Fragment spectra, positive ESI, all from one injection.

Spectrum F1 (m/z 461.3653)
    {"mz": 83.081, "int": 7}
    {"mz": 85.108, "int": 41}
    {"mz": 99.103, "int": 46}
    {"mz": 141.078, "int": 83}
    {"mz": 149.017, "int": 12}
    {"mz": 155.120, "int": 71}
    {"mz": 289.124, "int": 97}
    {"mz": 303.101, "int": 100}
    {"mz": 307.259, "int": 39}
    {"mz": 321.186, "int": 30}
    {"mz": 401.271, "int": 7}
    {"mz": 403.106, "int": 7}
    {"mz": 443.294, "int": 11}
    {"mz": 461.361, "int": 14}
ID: Ion formula probably C29H49O4+. This scan alone may not settle the call. Much of the strong signal is not assigned to this ion. RT 25.2 min.

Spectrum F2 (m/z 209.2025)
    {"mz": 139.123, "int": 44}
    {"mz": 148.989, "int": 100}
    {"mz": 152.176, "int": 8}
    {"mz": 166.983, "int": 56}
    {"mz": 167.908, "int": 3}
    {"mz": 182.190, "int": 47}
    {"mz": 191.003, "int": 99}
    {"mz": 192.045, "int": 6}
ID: Composition C13H25N2+; not identified further. This scan alone may not settle the call. Much of the strong signal is not assigned to this ion. RT 25.9 min.

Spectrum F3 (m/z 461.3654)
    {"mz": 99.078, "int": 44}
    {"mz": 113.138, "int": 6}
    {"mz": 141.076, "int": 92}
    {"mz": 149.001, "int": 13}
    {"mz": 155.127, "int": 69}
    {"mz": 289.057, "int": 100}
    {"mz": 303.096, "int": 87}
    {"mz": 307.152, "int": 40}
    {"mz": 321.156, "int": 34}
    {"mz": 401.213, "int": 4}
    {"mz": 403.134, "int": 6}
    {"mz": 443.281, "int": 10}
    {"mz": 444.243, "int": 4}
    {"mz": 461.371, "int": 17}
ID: Ion formula probably C29H49O4+. This scan alone may not settle the call. Much of the strong signal is not assigned to this ion. RT 26.1 min.

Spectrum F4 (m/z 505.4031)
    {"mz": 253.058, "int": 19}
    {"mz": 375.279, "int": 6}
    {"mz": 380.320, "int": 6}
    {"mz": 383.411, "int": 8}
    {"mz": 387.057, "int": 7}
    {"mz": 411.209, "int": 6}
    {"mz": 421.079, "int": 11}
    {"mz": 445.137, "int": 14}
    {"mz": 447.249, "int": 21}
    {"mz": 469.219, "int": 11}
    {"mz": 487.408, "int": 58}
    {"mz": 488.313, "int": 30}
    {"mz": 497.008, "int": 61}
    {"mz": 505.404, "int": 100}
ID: Ion formula probably C30H53N2O4+. This scan alone may not settle the call. Much of the strong signal is not assigned to this ion. RT 24.3 min.

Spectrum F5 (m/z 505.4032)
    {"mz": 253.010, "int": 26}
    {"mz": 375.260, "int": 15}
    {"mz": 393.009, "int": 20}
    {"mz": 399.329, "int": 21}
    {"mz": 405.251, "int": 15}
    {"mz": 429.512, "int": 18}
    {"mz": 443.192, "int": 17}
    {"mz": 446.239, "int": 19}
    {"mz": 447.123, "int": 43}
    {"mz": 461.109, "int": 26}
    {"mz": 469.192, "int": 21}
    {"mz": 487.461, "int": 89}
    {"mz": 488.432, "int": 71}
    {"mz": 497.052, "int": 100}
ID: Ion formula probably C30H53N2O4+. This scan alone may not settle the call. Much of the strong signal is not assigned to this ion. RT 24.9 min.

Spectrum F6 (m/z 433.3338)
    {"mz": 98.985, "int": 46}
    {"mz": 119.893, "int": 4}
    {"mz": 149.024, "int": 100} C8H5O3+
    {"mz": 177.026, "int": 7}
    {"mz": 208.956, "int": 6}
    {"mz": 210.953, "int": 12}
    {"mz": 316.168, "int": 5}
    {"mz": 323.227, "int": 5}
    {"mz": 347.230, "int": 4}
    {"mz": 394.241, "int": 4}
ID: Ion formula probably C27H45O4+. RT 25.0 min.
Chance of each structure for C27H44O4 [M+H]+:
  0.16 2-O-decyl 1-O-nonyl benzene-1,2-dicarboxylate, CCCCCCCCCCOC(=O)c1ccccc1C(=O)OCCCCCCCCC
  0.84 not listed

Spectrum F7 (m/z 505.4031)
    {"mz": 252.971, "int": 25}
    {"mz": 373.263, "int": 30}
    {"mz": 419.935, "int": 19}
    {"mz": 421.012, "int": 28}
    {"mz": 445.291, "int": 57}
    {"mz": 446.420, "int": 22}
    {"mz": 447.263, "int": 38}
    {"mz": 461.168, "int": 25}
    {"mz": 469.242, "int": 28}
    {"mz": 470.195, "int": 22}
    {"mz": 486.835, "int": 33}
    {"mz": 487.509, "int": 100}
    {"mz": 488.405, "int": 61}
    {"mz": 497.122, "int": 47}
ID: Ion formula probably C30H53N2O4+. This scan alone may not settle the call. Much of the strong signal is not assigned to this ion. RT 23.7 min.

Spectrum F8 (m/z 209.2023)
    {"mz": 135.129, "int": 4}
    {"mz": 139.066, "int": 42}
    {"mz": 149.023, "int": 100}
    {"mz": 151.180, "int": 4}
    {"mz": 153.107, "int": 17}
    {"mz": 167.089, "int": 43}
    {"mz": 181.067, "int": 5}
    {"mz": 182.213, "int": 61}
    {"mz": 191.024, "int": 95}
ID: Composition C13H25N2+; not identified further. This scan alone may not settle the call. Much of the strong signal is not assigned to this ion. RT 23.9 min.

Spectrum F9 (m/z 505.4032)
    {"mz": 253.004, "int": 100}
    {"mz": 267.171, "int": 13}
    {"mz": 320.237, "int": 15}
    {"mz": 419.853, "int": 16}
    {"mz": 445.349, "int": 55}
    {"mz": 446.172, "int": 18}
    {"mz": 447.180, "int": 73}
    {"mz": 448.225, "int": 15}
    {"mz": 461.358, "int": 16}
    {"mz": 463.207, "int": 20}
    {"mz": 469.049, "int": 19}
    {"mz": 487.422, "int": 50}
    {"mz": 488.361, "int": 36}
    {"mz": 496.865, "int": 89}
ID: Ion formula probably C30H53N2O4+. This scan alone may not settle the call. RT 25.6 min.

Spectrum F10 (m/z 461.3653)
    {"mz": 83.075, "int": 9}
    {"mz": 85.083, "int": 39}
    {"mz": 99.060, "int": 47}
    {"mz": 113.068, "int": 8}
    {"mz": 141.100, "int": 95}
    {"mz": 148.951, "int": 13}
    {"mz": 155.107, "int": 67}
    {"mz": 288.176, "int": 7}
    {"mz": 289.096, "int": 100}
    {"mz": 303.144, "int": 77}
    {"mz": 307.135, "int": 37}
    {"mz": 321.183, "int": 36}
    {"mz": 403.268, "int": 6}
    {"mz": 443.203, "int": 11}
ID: Ion formula probably C29H49O4+. This scan alone may not settle the call. Much of the strong signal is not assigned to this ion. RT 24.5 min.

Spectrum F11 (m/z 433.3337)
    {"mz": 98.985, "int": 48}
    {"mz": 149.024, "int": 100} C8H5O3+
    {"mz": 154.120, "int": 4}
    {"mz": 181.196, "int": 4}
    {"mz": 208.955, "int": 5}
    {"mz": 210.952, "int": 8}
    {"mz": 232.172, "int": 3}
    {"mz": 324.992, "int": 3}
    {"mz": 373.160, "int": 4}
ID: Ion formula probably C27H45O4+. RT 23.6 min.
Chance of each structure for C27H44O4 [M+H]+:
  0.16 2-O-decyl 1-O-nonyl benzene-1,2-dicarboxylate, CCCCCCCCCCOC(=O)c1ccccc1C(=O)OCCCCCCCCC
  0.84 not listed

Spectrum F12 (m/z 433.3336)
    {"mz": 98.985, "int": 47}
    {"mz": 132.987, "int": 4}
    {"mz": 133.088, "int": 6}
    {"mz": 149.025, "int": 100} C8H5O3+
    {"mz": 154.120, "int": 5}
    {"mz": 177.025, "int": 6}
    {"mz": 189.949, "int": 4}
    {"mz": 208.955, "int": 6}
    {"mz": 210.953, "int": 11}
    {"mz": 287.205, "int": 4}
    {"mz": 323.230, "int": 4}
    {"mz": 352.860, "int": 4}
    {"mz": 373.157, "int": 4}
    {"mz": 429.407, "int": 4}
ID: Ion formula probably C27H45O4+. RT 25.2 min.
Chance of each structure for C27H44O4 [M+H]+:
  0.16 2-O-decyl 1-O-nonyl benzene-1,2-dicarboxylate, CCCCCCCCCCOC(=O)c1ccccc1C(=O)OCCCCCCCCC
  0.84 not listed

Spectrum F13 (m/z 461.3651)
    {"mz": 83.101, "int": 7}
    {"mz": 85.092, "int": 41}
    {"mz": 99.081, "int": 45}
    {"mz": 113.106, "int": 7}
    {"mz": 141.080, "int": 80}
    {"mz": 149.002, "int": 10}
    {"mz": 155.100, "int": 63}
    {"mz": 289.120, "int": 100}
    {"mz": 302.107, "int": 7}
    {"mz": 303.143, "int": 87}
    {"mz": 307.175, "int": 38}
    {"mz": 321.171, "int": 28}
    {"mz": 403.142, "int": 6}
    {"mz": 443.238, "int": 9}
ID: Ion formula probably C29H49O4+. This scan alone may not settle the call. Much of the strong signal is not assigned to this ion. RT 24.1 min.

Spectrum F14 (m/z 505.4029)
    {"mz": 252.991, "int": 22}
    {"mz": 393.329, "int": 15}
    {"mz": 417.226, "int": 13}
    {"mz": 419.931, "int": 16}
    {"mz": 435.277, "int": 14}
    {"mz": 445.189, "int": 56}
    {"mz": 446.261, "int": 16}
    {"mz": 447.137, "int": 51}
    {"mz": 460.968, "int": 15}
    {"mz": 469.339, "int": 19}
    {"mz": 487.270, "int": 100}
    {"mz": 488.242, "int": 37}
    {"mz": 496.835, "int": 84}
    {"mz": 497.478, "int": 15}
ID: Ion formula probably C30H53N2O4+. This scan alone may not settle the call. Much of the strong signal is not assigned to this ion. RT 23.6 min.

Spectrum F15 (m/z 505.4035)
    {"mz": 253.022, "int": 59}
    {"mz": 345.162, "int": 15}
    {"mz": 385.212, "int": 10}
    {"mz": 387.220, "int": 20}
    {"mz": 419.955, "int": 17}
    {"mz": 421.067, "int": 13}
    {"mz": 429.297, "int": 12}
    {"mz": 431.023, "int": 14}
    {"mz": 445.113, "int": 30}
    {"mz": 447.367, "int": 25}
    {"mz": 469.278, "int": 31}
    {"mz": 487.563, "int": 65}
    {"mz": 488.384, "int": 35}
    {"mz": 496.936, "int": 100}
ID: Reads as siloxane background ion. This scan alone may not settle the call. RT 25.3 min.

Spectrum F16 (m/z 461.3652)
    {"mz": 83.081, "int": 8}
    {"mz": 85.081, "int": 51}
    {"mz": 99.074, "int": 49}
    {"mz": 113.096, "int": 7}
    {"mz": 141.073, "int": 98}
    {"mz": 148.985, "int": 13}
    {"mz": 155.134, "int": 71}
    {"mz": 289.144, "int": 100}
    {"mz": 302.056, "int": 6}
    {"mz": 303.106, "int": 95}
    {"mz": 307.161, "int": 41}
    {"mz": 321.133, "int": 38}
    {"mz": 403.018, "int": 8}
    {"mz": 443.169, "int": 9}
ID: Ion formula probably C29H49O4+. This scan alone may not settle the call. Much of the strong signal is not assigned to this ion. RT 24.8 min.

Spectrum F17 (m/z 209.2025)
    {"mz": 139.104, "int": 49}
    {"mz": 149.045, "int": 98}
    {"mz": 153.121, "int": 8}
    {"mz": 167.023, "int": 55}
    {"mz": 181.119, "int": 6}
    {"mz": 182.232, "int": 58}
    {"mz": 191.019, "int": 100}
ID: Composition C13H25N2+; not identified further. This scan alone may not settle the call. Much of the strong signal is not assigned to this ion. RT 24.8 min.

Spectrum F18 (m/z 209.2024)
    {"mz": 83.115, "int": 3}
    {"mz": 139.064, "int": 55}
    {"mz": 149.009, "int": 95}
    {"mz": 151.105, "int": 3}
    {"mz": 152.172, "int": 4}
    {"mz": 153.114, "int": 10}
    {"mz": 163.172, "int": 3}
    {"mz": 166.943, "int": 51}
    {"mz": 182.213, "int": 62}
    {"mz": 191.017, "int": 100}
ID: Composition C13H25N2+; not identified further. This scan alone may not settle the call. Much of the strong signal is not assigned to this ion. RT 23.5 min.

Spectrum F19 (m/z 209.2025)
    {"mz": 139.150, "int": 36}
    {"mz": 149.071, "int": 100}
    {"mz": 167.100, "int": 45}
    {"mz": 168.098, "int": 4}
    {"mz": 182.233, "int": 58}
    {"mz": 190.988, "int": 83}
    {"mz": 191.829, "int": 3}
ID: Composition C13H25N2+; not identified further. This scan alone may not settle the call. Much of the strong signal is not assigned to this ion. RT 25.8 min.

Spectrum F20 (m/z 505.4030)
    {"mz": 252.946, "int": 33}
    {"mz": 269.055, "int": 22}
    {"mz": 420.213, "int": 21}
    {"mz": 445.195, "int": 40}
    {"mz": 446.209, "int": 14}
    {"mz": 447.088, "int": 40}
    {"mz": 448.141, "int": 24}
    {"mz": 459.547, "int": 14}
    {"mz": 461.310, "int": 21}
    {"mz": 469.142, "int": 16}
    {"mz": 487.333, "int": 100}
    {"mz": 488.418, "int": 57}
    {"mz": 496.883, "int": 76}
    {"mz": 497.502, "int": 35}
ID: Ion formula probably C30H53N2O4+. This scan alone may not settle the call. Much of the strong signal is not assigned to this ion. RT 24.1 min.

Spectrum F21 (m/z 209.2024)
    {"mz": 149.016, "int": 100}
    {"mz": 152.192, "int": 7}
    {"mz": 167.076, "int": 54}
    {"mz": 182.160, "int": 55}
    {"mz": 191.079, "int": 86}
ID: Ion formula probably C13H25N2+. This scan alone may not settle the call. Much of the strong signal is not assigned to this ion. RT 24.3 min.

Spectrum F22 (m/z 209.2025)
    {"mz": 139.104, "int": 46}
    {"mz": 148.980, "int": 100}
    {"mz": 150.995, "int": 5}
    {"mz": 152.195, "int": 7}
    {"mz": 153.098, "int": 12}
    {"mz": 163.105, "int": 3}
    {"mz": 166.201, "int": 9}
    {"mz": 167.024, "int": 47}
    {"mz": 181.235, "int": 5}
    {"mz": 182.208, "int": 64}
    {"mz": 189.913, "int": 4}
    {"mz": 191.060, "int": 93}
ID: Composition C13H25N2+; not identified further. This scan alone may not settle the call. Much of the strong signal is not assigned to this ion. RT 25.2 min.

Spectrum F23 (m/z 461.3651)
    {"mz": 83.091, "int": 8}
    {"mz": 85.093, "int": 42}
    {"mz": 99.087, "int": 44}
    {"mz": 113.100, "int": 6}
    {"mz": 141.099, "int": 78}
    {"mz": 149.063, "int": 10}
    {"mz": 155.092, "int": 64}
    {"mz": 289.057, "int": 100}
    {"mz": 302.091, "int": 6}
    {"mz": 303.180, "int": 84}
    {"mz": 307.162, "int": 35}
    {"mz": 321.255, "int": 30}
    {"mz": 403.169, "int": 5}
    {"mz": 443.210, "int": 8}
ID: Ion formula probably C29H49O4+. This scan alone may not settle the call. Much of the strong signal is not assigned to this ion. RT 23.5 min.

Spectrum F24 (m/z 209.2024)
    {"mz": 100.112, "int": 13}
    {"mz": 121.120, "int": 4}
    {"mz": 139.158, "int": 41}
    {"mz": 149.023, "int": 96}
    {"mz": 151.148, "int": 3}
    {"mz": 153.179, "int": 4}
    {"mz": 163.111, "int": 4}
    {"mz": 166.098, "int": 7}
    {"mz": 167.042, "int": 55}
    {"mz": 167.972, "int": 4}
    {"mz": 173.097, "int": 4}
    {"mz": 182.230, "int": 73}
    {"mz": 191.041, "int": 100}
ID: Ion formula probably C13H25N2+. This scan alone may not settle the call. Much of the strong signal is not assigned to this ion. RT 24.5 min.

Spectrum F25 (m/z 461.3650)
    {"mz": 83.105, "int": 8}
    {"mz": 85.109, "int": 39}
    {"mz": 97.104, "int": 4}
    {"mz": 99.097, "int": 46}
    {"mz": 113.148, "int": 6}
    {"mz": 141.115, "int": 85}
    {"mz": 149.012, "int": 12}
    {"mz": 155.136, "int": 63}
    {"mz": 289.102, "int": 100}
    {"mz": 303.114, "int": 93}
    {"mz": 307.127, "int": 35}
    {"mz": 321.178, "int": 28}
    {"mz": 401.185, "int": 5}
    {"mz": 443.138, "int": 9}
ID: Ion formula probably C29H49O4+. This scan alone may not settle the call. Much of the strong signal is not assigned to this ion. RT 23.7 min.

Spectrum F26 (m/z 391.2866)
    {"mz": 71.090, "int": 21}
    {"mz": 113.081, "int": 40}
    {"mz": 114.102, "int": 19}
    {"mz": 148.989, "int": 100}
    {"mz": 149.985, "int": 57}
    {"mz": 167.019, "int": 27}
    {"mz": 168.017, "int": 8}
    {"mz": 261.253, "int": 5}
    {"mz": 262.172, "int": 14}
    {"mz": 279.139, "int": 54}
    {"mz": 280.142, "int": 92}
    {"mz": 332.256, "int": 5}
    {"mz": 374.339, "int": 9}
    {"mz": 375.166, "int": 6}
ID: Ion formula probably C24H39O4+. This scan alone may not settle the call. Much of the strong signal is not assigned to this ion. RT 24.8 min.

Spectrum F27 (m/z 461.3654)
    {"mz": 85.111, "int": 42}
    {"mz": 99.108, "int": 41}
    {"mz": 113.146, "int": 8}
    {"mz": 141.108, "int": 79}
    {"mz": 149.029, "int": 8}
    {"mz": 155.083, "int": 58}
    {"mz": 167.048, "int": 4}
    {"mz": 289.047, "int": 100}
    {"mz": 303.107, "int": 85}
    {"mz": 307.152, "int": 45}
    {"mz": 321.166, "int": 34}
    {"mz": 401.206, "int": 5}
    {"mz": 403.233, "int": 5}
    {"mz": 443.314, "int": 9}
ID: Composition C29H49O4+; not identified further. This scan alone may not settle the call. Much of the strong signal is not assigned to this ion. RT 25.6 min.

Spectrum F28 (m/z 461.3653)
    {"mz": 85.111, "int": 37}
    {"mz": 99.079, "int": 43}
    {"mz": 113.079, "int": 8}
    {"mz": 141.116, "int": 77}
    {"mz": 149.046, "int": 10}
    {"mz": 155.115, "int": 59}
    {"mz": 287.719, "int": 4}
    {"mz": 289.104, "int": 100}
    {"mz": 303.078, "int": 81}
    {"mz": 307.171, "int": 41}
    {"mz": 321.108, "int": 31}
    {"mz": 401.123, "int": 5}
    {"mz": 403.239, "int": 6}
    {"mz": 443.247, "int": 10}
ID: Ion formula probably C29H49O4+. This scan alone may not settle the call. Much of the strong signal is not assigned to this ion. RT 25.0 min.

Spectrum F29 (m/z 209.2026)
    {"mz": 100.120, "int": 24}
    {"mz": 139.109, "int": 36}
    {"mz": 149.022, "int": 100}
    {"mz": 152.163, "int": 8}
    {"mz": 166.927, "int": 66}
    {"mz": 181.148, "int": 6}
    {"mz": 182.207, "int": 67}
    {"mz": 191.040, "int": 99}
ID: Ion formula probably C13H25N2+. This scan alone may not settle the call. Much of the strong signal is not assigned to this ion. RT 25.4 min.

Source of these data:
MS platform: LTQ Velos ETD
Run type: blank
Method: lipidomics LC-MS/MS positive mode
Data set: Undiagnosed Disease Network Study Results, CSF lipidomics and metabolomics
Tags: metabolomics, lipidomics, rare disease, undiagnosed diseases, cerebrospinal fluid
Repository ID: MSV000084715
